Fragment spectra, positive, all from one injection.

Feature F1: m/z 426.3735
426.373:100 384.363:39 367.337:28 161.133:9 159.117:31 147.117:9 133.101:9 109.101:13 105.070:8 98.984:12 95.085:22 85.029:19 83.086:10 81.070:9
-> Tentative composition C29H48NO+. Likely class: Steroids and steroid derivatives. Confidence 0.76. RT = 6.7 min.
Peaks:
  426.373: C29H48NO+ precursor
  384.363: C27H46N+ (loss of C2H2O)
  367.337: C27H43+ (loss of C2H5NO)
  161.133: C12H17+
  159.117: C12H15+
  147.117: C11H15+
  133.101: C10H13+
  109.101: C8H13+
  105.070: C8H9+
  95.085: C7H11+
  83.086: C6H11+
  81.070: C6H9+
Structure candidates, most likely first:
  CC(=O)NC1CCC2(C)C(=CC=C3C2CCC2(C)C3CCC2C(C)CCCC(C)C)C1 as [M+H]+ 0.07
  CC(=O)NC1CC2C3CCC(C(C)CCCC(C)C)C3(C)CCC2C2(C)CCC(O)CC12O as [M+H-2H2O]+ 0.04
  other 0.89

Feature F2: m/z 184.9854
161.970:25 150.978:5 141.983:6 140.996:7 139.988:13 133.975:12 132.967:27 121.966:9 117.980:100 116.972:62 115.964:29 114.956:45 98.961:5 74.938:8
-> Reads as inorganic or metal-containing ion. Confidence 0.80. RT = 6.6 min

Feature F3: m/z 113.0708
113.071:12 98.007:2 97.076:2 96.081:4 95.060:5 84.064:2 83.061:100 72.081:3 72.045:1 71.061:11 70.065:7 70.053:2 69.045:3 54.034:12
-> Ion C5H9N2O+, likely [M+H]+ of C5H8N2O; structure open. Confidence 0.77. RT = 6.7 min.
Peaks:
  113.071: C5H9N2O+ precursor
  95.060: C5H7N2+ (loss of H2O)
  83.061: C4H7N2+ (loss of CH2O)
  71.061: C3H7N2+ (loss of C2H2O)
  70.065: C4H8N+ (loss of HNCO)
  54.034: C3H4N+ (loss of C2H5NO)

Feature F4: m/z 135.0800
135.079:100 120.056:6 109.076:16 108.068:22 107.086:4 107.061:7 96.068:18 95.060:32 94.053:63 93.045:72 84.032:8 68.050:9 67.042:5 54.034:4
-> Mass differences fit HCN to 108.068. Fragments with one fitting formula: 107.086 C8H11+, 95.060 C5H7N2+, 93.045 C5H5N2+, 68.050 C4H6N+. RT = 6.2 min

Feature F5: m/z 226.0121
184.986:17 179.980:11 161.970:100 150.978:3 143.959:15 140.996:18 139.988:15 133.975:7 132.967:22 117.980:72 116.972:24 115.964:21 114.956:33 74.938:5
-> Reads as inorganic or metal-containing ion. Confidence 0.80. RT = 6.9 min

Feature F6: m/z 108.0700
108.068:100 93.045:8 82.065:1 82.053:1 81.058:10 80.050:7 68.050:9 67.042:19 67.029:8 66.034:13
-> Fragments with one fitting formula: 93.045 C5H5N2+, 80.050 C5H6N+, 68.050 C4H6N+, 67.029 C3H3N2+, 66.034 C4H4N+. RT = 6.7 min

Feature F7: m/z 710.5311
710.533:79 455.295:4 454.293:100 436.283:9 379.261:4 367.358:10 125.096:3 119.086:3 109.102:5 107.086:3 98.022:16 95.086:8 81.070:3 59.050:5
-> Ion C42H73NNaO6+, likely [M+Na]+ of C42H73NO6; structure open. Likely class: Steroids and steroid derivatives. This ion alone may not settle the call. Confidence 0.83. RT = 6.7 min.
Peaks:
  710.533: C42H73NNaO6+ precursor
  454.293: C26H41NNaO4+
  436.283: C26H39NNaO3+
  367.358: C24H47O2+
  109.102: C8H13+
  98.022: C2H5NNaO2+
  95.086: C7H11+
  59.050: C3H7O+

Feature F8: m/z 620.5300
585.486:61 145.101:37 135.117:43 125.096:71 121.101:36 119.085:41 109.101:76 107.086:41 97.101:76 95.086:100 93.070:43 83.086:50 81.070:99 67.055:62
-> Tentative composition C38H70NO5+. Confidence 0.53. RT = 6.8 min.
Peaks:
  585.486: C38H65O4+ (loss of H2O + NH3)
  145.101: C11H13+
  135.117: C10H15+
  125.096: C8H13O+
  119.085: C9H11+
  109.101: C8H13+
  107.086: C8H11+
  97.101: C7H13+
  95.086: C7H11+
  93.070: C7H9+
  83.086: C6H11+
  81.070: C6H9+
  67.055: C5H7+

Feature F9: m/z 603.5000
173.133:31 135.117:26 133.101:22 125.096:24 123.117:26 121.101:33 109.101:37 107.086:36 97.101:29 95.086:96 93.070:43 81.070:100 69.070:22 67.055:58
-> Tentative composition C38H67O5+. Confidence 0.78. RT = 6.4 min.
Peaks:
  173.133: C13H17+
  135.117: C10H15+
  133.101: C10H13+
  125.096: C8H13O+
  123.117: C9H15+
  109.101: C8H13+
  107.086: C8H11+
  97.101: C7H13+
  95.086: C7H11+
  93.070: C7H9+
  81.070: C6H9+
  69.070: C5H9+
  67.055: C5H7+

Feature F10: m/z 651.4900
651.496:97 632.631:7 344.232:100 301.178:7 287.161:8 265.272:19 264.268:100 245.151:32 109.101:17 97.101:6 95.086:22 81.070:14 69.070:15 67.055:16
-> Fragments with one fitting formula: 109.101 C8H13+, 97.101 C7H13+, 95.086 C7H11+, 81.070 C6H9+, 69.070 C5H9+, 67.055 C5H7+. RT = 6.9 min

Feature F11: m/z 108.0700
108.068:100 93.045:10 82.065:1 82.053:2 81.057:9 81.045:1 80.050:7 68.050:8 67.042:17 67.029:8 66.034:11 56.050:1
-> Fragments with one fitting formula: 93.045 C5H5N2+, 81.045 C4H5N2+, 80.050 C5H6N+, 68.050 C4H6N+, 67.029 C3H3N2+, 66.034 C4H4N+. RT = 6.5 min

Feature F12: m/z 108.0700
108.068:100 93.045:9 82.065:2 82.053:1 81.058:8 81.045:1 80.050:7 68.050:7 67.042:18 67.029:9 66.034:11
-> Fragments with one fitting formula: 93.045 C5H5N2+, 81.045 C4H5N2+, 80.050 C5H6N+, 68.050 C4H6N+, 67.029 C3H3N2+, 66.034 C4H4N+. RT = 6.9 min

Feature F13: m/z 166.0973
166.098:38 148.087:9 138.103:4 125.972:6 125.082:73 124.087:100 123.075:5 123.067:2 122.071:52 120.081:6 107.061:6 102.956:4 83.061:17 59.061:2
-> Ion C8H12N3O+, likely [M+H]+ of C8H11N3O; structure open. Confidence 0.88. RT = 6.8 min.
Peaks:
  166.098: C8H12N3O+ precursor
  148.087: C8H10N3+ (loss of H2O)
  124.087: C6H10N3+ (loss of C2H2O)
  122.071: C6H8N3+ (loss of C2H4O)
  107.061: C6H7N2+ (loss of C2H5NO)
  83.061: C4H7N2+ (loss of C4H5NO)
Structure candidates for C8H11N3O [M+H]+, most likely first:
  N-[(2-methylpyrimidin-4-yl)methyl]acetamide, CC(=O)NCc1ccnc(C)n1 0.05
  CC(=O)Cc1cnc(C)nc1N (in silico) 0.05
  Cc1ncc(CCC=O)c(N)n1 (in silico) 0.03
  other 0.87

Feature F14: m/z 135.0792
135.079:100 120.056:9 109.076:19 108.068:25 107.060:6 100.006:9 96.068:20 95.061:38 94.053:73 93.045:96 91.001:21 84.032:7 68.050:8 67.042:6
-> Mass differences fit HCN to 108.068. Fragments with one fitting formula: 107.060 C6H7N2+, 95.061 C5H7N2+, 93.045 C5H5N2+, 68.050 C4H6N+. RT = 6.8 min

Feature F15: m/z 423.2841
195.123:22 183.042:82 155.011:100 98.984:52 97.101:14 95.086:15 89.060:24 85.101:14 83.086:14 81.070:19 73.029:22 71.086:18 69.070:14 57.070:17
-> Likely the lipid LPA O-18:1 (C21H43O6P, [M+H]+). Confidence 0.73. RT = 6.3 min.
Peaks:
  183.042: C5H12O5P+
  155.011: C3H8O5P+
  98.984: H4O4P+
  97.101: C7H13+
  95.086: C7H11+
  85.101: C6H13+
  83.086: C6H11+
  81.070: C6H9+
  73.029: C3H5O2+
  71.086: C5H11+
  69.070: C5H9+
  57.070: C4H9+

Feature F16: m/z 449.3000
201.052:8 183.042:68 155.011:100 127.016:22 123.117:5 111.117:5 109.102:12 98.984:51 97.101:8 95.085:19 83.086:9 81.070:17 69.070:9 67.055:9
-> A weak lead: LPA O-20:2, C23H45O6P, [M+H]+. Confidence 0.66. RT = 6.2 min.
Peaks:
  201.052: C5H14O6P+
  183.042: C5H12O5P+
  155.011: C3H8O5P+
  127.016: C2H8O4P+
  123.117: C9H15+
  111.117: C8H15+
  109.102: C8H13+
  98.984: H4O4P+
  97.101: C7H13+
  95.085: C7H11+
  83.086: C6H11+
  81.070: C6H9+
  69.070: C5H9+
  67.055: C5H7+

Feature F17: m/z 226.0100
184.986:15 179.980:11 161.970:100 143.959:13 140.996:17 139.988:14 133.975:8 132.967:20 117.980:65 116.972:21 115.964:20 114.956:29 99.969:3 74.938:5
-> Reads as inorganic or metal-containing ion. Confidence 0.80. RT = 6.5 min

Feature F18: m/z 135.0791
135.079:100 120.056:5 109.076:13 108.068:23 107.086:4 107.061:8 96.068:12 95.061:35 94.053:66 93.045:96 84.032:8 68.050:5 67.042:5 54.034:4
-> Mass differences fit HCN to 108.068. Fragments with one fitting formula: 95.061 C5H7N2+, 93.045 C5H5N2+, 68.050 C4H6N+. RT = 6.4 min

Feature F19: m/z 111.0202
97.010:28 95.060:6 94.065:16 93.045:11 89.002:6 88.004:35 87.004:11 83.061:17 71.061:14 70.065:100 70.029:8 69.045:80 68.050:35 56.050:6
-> Unassigned. RT = 6.6 min

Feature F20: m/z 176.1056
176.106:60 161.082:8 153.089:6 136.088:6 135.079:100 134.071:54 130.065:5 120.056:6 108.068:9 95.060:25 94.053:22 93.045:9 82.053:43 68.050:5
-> Tentative composition C9H15NNaO+. This ion alone may not settle the call. Confidence 0.79. RT = 6.8 min.
Peaks:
  176.106: C9H15NNaO+ precursor
  135.079: C7H12NaO+ (loss of C2H3N)
  68.050: C4H6N+

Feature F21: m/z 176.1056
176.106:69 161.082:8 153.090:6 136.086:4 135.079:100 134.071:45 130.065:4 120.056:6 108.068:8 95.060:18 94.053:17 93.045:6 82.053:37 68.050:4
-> Unassigned. RT = 6.4 min

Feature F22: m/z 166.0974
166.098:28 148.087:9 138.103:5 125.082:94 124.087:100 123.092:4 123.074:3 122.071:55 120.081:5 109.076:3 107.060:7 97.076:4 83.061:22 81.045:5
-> Ion C8H12N3O+, likely [M+H]+ of C8H11N3O; structure open. Confidence 0.88. RT = 6.6 min.
Peaks:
  166.098: C8H12N3O+ precursor
  148.087: C8H10N3+ (loss of H2O)
  138.103: C7H12N3+ (loss of CO)
  124.087: C6H10N3+ (loss of C2H2O)
  122.071: C6H8N3+ (loss of C2H4O)
  107.060: C6H7N2+ (loss of C2H5NO)
  83.061: C4H7N2+ (loss of C4H5NO)
  81.045: C4H5N2+ (loss of C4H7NO)
Structure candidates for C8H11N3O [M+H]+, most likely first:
  N-[(2-methylpyrimidin-4-yl)methyl]acetamide, CC(=O)NCc1ccnc(C)n1 0.05
  CC(=O)Cc1cnc(C)nc1N (in silico) 0.05
  Cc1ncc(CCC=O)c(N)n1 (in silico) 0.03
  other 0.87

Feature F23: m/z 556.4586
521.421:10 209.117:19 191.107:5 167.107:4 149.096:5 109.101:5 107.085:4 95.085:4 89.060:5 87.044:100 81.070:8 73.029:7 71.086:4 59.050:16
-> Ion C32H62NO6+, likely [M+NH4]+ of C32H58O6; structure open. Confidence 0.82. RT = 6.5 min.
Peaks:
  521.421: C32H57O5+ (loss of H2O + NH3)
  209.117: C12H17O3+
  191.107: C12H15O2+
  167.107: C10H15O2+
  149.096: C10H13O+
  109.101: C8H13+
  87.044: C4H7O2+
  81.070: C6H9+
  73.029: C3H5O2+
  71.086: C5H11+
  59.050: C3H7O+

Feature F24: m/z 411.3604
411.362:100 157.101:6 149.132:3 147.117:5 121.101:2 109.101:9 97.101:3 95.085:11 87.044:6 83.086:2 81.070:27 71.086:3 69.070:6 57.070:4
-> Ion C29H47O+, likely [M+H]+ of C29H46O; structure open. Likely class: Steroids and steroid derivatives. Confidence 0.81. RT = 6.5 min.
Peaks:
  411.362: C29H47O+ precursor
  157.101: C12H13+
  149.132: C11H17+
  147.117: C11H15+
  109.101: C8H13+
  97.101: C7H13+
  95.085: C7H11+
  83.086: C6H11+
  81.070: C6H9+
  71.086: C5H11+
  69.070: C5H9+
  57.070: C4H9+
Structure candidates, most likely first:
  Stigmasta-3,5-dien-7-one, CCC(CCC(C)C1CCC2C3C(=O)C=C4C=CCCC4(C)C3CCC12C)C(C)C as [M+H]+ 0.32
  CCC(CCC(C)C1CCC2C3C(=O)C=C4CC(O)CCC4(C)C3CCC12C)C(C)C as [M+H-H2O]+ 0.06
  Stigmasta-4,6-dien-3-one, CCC(CCC(C)C1CCC2C3C=CC4=CC(=O)CCC4(C)C3CCC12C)C(C)C as [M+H]+ 0.04
  other 0.58

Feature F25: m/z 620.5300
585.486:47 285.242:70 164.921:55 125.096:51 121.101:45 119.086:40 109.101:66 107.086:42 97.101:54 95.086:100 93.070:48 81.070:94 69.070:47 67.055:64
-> Tentative composition C38H70NO5+. Confidence 0.53. RT = 7.0 min.
Peaks:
  585.486: C38H65O4+ (loss of H2O + NH3)
  285.242: C17H33O3+
  125.096: C8H13O+
  119.086: C9H11+
  109.101: C8H13+
  107.086: C8H11+
  97.101: C7H13+
  95.086: C7H11+
  93.070: C7H9+
  81.070: C6H9+
  69.070: C5H9+
  67.055: C5H7+

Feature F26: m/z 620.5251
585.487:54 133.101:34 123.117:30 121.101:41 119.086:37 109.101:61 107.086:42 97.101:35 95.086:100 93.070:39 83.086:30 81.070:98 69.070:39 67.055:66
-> Tentative composition C38H70NO5+. Confidence 0.53. RT = 6.6 min.
Peaks:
  585.487: C38H65O4+ (loss of H2O + NH3)
  133.101: C10H13+
  123.117: C9H15+
  119.086: C9H11+
  109.101: C8H13+
  107.086: C8H11+
  97.101: C7H13+
  95.086: C7H11+
  93.070: C7H9+
  83.086: C6H11+
  81.070: C6H9+
  69.070: C5H9+
  67.055: C5H7+

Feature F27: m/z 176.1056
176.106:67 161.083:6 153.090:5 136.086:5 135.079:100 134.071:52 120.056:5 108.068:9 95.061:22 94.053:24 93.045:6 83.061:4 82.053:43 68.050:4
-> Tentative composition C9H15NNaO+. This ion alone may not settle the call. Confidence 0.76. RT = 6.9 min.
Peaks:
  176.106: C9H15NNaO+ precursor
  135.079: C7H12NaO+ (loss of C2H3N)

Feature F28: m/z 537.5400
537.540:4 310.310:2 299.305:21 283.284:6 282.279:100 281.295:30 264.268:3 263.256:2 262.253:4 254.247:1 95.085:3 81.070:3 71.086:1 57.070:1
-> [M+H]+ of C34H68N2O2; probably N-[2-(hexadecanoylamino)ethyl]hexadecanamide, CCCCCCCCCCCCCCCC(=O)NCCNC(=O)CCCCCCCCCCCCCCC or a near isomer. Likely class: Fatty Acyls. Confidence 0.71. RT = 6.9 min.
Peaks:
  537.540: C34H69N2O2+ precursor
  299.305: C18H39N2O+
  282.279: C18H36NO+
  281.295: C18H37N2+
  262.253: C18H32N+
Structure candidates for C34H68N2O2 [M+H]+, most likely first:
  N-[2-(hexadecanoylamino)ethyl]hexadecanamide, CCCCCCCCCCCCCCCC(=O)NCCNC(=O)CCCCCCCCCCCCCCC 0.71
  other 0.29

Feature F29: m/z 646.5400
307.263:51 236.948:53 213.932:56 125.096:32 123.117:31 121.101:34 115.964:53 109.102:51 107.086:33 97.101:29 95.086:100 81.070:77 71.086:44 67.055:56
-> Tentative composition C40H72NO5+. RT = 6.8 min.
Peaks:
  307.263: C20H35O2+
  125.096: C8H13O+
  123.117: C9H15+
  109.102: C8H13+
  107.086: C8H11+
  97.101: C7H13+
  95.086: C7H11+
  81.070: C6H9+
  71.086: C5H11+
  67.055: C5H7+

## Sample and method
Species: Homo sapiens
Instrument: Q Exactive
Method: C18 positive ESI, Q Exactive
Clinical group: healthy
Extract: ethanol-water (9:1)
Material: feces
Title: Amerindians UrbanizationGradient
Accession: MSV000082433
